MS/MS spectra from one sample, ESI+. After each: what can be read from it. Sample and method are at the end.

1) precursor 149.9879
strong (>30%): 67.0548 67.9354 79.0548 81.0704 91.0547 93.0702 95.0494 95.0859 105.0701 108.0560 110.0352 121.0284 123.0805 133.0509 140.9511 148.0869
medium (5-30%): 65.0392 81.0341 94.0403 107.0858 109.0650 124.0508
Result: Likely inorganic or metal-containing ion. A better scan would help confirm this. (p = 0.76). RT 5.8 min.

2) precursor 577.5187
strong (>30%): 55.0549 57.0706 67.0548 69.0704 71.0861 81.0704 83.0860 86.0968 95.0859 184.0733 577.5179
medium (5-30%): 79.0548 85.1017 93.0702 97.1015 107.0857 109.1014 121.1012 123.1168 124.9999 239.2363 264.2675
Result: Small ions: 95.0859 C7H11+, 83.0860 C6H11+, 81.0704 C6H9+, 71.0861 C5H11+, 69.0704 C5H9+, 67.0548 C5H7+, 57.0706 C4H9+, 55.0549 C4H7+. Formula: undetermined. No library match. RT 5.8 min.

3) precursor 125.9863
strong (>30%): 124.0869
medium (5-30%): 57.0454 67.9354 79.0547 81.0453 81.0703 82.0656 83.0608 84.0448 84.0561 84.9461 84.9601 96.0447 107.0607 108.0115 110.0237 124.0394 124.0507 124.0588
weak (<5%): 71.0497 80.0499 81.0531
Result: Formula: undetermined. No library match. RT 5.8 min.

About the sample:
Species: Mus musculus
Acquired on: Q Exactive
Material: heart slices
Method: C8 column, positive mode, Q Exactive
Extract: dichloromethane-methanol (3:1)
Study: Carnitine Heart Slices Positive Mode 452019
